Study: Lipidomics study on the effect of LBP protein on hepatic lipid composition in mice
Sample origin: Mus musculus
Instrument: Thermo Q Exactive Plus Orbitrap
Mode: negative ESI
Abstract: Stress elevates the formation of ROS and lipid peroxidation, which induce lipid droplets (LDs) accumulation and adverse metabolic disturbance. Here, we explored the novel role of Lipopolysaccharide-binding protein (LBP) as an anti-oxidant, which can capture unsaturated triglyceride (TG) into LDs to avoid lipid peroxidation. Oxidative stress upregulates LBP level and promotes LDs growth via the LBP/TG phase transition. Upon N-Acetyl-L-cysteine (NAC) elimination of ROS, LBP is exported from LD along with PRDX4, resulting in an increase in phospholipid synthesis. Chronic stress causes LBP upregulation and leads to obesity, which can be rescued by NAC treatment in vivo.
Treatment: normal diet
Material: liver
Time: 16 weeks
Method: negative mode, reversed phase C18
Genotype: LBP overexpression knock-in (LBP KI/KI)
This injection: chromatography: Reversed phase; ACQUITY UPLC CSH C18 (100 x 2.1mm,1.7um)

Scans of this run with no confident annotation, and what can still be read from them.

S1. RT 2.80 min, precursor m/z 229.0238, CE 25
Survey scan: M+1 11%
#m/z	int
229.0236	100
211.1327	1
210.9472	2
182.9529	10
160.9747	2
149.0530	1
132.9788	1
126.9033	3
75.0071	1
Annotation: Reads as inorganic or metal-containing ion. Confidence 0.80.

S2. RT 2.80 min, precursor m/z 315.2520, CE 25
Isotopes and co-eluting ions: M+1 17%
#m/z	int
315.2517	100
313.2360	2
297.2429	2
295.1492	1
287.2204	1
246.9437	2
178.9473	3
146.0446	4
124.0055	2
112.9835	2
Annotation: Tentative composition C18H35O4-.

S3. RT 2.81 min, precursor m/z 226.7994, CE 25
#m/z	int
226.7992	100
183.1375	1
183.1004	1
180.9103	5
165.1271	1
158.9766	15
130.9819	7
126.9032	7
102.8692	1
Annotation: Reads as inorganic or metal-containing ion. Confidence 0.80.
